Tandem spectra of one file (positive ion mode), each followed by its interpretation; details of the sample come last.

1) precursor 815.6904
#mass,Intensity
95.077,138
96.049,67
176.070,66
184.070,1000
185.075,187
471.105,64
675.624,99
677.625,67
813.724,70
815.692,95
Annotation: Tentative composition C47H94N2O6P+. What was isolated is the M+2 isotope of that ion. RT 412 s.

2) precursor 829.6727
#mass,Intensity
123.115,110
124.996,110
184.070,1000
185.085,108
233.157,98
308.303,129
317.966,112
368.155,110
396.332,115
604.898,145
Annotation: Tentative composition C47H94N2O7P+. This scan alone may not settle the call. RT 412 s.

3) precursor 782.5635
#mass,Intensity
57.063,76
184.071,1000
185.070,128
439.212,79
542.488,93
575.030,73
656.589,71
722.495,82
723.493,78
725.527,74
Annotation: Tentative composition C44H81NO8P+. Class: Glycerophospholipids. Confidence 0.52. RT 414 s.
Fragment ions: 723.493: C41H72O8P+ loss of C3H9N

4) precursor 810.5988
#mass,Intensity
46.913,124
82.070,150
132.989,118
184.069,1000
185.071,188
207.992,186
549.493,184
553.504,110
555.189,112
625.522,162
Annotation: Tentative composition C46H85NO8P+. RT 415 s.

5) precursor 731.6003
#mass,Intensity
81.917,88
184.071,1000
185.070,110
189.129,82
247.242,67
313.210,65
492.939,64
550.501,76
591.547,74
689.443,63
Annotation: Tentative composition C41H84N2O6P+. RT 442 s.

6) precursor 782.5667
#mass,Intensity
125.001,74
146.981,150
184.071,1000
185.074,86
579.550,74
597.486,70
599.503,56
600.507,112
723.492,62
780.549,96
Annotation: Tentative composition C44H81NO8P+. Class: Glycerophospholipids. Confidence 0.64. RT 448 s.
Fragment ions: 579.550: C41H71O+; 599.503: C39H67O4+; 723.492: C41H72O8P+ loss of C3H9N

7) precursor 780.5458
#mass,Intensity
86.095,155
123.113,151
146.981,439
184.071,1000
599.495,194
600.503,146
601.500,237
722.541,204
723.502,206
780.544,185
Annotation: Tentative composition C44H79NO8P+. This scan alone may not settle the call. RT 459 s.

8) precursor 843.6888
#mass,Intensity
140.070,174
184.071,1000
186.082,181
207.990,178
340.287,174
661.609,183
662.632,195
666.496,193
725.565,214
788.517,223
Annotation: A weak lead: PC O-40:3, C48H92NO7P, [M+NH4]+. This scan alone may not settle the call. Confidence 0.69. RT 475 s.
Fragment ions: 140.070: C7H10NO2+

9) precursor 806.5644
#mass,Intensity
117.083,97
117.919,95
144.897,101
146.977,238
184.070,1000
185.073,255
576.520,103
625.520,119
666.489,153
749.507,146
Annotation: Tentative composition C46H81NO8P+. RT 487 s.

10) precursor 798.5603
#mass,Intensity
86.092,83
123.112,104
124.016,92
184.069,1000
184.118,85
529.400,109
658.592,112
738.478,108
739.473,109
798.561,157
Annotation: Tentative composition C44H81NO9P+. RT 490 s.

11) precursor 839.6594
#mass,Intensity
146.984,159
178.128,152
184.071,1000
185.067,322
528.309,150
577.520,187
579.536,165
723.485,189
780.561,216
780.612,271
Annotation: A weak lead: PC O-40:5, C48H88NO7P, [M+NH4]+. This scan alone may not settle the call. Confidence 0.64. RT 502 s.
Fragment ions: 146.984: C4H4O4P+; 528.309: C27H47NO7P+

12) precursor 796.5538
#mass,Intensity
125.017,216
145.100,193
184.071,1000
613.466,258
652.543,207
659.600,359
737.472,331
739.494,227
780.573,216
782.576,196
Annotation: Tentative composition C44H79NO9P+. This scan alone may not settle the call. Confidence 0.71. RT 504 s.
Fragment ions: 145.100: C11H13+; 659.600: C43H79O4+; 737.472: C41H70O9P+ loss of C3H9N; 739.494: C41H72O9P+ loss of C3H7N

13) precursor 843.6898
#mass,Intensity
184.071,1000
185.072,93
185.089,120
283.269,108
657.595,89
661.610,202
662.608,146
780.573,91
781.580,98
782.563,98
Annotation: Tentative composition C48H96N2O7P+. This scan alone may not settle the call. Confidence 0.72. RT 517 s.
Fragment ions: 662.608: C42H80NO4+

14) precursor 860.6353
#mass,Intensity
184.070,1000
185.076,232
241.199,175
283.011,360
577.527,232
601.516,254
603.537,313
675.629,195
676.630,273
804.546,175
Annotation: Tentative composition C47H91NO10P+. RT 518 s.

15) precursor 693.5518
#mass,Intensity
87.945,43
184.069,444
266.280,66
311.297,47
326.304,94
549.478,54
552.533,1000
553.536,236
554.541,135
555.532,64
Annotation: Tentative composition C37H78N2O7P+. Confidence 0.57. RT 519 s.
Fragment ions: 326.304: C20H40NO2+; 552.533: C35H70NO3+

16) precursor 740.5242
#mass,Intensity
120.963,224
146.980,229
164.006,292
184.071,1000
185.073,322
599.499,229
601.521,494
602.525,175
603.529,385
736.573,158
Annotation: Tentative composition C41H75NO8P+. Class: Glycerophospholipids. Confidence 0.74. RT 521 s.
Fragment ions: 599.499: C39H67O4+; 601.521: C39H69O4+

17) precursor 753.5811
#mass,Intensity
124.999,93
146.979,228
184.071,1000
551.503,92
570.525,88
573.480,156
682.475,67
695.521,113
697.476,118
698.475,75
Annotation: Tentative composition C41H83N2NaO6P+. Another ion of the same compound would help confirm this. RT 541 s.

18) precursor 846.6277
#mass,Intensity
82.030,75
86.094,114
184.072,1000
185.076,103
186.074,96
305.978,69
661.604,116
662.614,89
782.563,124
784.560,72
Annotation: Ion C46H89NO10P+, likely [M+H]+ of C46H88NO10P; structure open. This scan alone may not settle the call. Confidence 0.72. RT 544 s.
Fragment ions: 662.614: C39H85NO4P+; 782.563: C44H81NO8P+ loss of C2H8O2

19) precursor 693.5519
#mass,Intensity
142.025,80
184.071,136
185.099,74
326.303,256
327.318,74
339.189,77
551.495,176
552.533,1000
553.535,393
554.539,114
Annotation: Tentative composition C37H78N2O7P+. Confidence 0.54. RT 553 s.
Fragment ions: 142.025: C2H9NO4P+; 326.303: C20H40NO2+; 552.533: C35H70NO3+

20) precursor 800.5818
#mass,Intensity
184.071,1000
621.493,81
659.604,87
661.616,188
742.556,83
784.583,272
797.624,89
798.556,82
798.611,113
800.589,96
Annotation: Tentative composition C44H83NO9P+. Class: Glycerophospholipids. Confidence 0.74. RT 558 s.
Fragment ions: 661.616: C43H81O4+

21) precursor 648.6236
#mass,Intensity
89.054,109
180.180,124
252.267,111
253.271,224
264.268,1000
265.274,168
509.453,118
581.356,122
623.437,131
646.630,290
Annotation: A weak lead: Cer 42:2;O2, C42H81NO3, [M+H]+. Confidence 0.57. RT 603 s.
Fragment ions: 252.267: C17H34N+; 264.268: C18H34N+

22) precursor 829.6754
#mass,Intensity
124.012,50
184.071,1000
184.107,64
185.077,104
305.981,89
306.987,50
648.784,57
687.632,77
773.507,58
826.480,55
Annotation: Tentative composition C47H94N2O7P+. Confidence 0.60. RT 610 s.
Fragment ions: 184.107: C6H19NO3P+

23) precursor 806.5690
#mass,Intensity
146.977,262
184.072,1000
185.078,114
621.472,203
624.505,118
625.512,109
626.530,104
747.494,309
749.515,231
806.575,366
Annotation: Ion C46H81NO8P+, likely [M+H]+ of C46H80NO8P; structure open. Class: Glycerophospholipids. Confidence 0.74. RT 629 s.
Fragment ions: 624.505: C37H71NO4P+; 747.494: C43H72O8P+ loss of C3H9N; 749.515: C43H74O8P+ loss of C3H7N; 806.575: precursor

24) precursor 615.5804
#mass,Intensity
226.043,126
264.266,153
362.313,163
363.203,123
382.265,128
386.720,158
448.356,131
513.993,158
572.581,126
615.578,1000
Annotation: Tentative composition C38H76N2NaO2+. Another ion of the same compound would help confirm this. Some main peaks are unassigned, so the spectrum may be mixed. RT 631 s.

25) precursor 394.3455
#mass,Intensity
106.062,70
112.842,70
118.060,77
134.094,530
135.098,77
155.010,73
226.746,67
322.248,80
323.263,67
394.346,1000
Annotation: Tentative composition C28H44N+. RT 636 s.

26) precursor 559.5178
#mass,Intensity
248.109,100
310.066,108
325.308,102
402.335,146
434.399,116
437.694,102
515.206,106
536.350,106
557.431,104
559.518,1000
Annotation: Tentative composition C34H68N2NaO2+. Another ion of the same compound would help confirm this. RT 636 s.

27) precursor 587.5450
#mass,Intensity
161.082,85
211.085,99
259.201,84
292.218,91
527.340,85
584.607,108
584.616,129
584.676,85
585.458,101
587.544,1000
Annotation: Tentative composition C36H72N2NaO2+. Another ion of the same compound would help confirm this. RT 639 s.

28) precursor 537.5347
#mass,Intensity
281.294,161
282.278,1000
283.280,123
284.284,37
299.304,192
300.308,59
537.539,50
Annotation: Tentatively N-[2-(hexadecanoylamino)ethyl]hexadecanamide, CCCCCCCCCCCCCCCC(=O)NCCNC(=O)CCCCCCCCCCCCCCC or a related isomer (C34H68N2O2, [M+H]+). Class: Fatty Acyls. Confidence 0.65. RT 643 s.
Ranked candidates for C34H68N2O2 [M+H]+: N-[2-(hexadecanoylamino)ethyl]hexadecanamide, CCCCCCCCCCCCCCCC(=O)NCCNC(=O)CCCCCCCCCCCCCCC: 0.65; none of these: 0.35
Fragment ions: 281.294: C18H37N2+; 282.278: C18H36NO+; 299.304: C18H39N2O+; 537.539: precursor

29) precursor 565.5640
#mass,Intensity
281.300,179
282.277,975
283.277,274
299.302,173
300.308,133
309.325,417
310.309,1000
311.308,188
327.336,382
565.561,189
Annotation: [M+H]+ of C36H72N2O2; probably N-[2-(hexadecanoylamino)ethyl]octadecanamide, CCCCCCCCCCCCCCCCCC(=O)NCCNC(=O)CCCCCCCCCCCCCCC or a near isomer. Class: Fatty Acyls. This scan alone may not settle the call. Confidence 0.72. RT 648 s.
Ranked candidates for C36H72N2O2 [M+H]+: N-[2-(hexadecanoylamino)ethyl]octadecanamide, CCCCCCCCCCCCCCCCCC(=O)NCCNC(=O)CCCCCCCCCCCCCCC: 0.72; none of these: 0.28
Fragment ions: 282.277: C18H36NO+; 299.302: C18H39N2O+; 309.325: C20H41N2+; 310.309: C20H40NO+; 327.336: C20H43N2O+; 565.561: precursor

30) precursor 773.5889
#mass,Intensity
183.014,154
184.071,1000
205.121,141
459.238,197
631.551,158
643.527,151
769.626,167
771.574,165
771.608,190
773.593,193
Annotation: Tentative composition C43H83NO8P+. RT 648 s.

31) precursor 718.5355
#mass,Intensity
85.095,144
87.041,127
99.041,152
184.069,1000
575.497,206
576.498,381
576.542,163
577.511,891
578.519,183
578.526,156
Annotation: The ion is C39H77NO8P+. Class: Glycerophospholipids. Confidence 0.97. RT 653 s.
Fragment ions: 576.498: C36H66NO4+; 578.526: C33H73NO4P+

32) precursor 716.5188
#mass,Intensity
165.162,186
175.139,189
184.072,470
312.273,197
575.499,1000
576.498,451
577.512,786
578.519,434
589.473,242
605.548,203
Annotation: Tentative composition C39H75NO8P+. Confidence 0.74. RT 669 s.
Fragment ions: 165.162: C12H21+; 575.499: C37H67O4+; 576.498: C36H66NO4+; 589.473: C37H66O3P+

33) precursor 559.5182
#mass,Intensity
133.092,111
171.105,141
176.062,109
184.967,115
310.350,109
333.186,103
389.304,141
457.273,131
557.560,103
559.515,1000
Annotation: Tentative composition C34H68N2NaO2+. Another ion of the same compound would help confirm this. RT 673 s.

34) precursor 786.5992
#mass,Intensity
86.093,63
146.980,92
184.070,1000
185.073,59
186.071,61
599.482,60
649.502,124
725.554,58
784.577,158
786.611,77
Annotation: The ion is C44H85NO8P+. RT 673 s.

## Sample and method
Instrument: maXis
Study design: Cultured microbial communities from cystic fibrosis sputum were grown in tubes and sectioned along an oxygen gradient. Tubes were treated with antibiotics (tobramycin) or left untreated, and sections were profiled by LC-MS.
Run details: run type: blank
Dataset: 3D WinCF Tubes
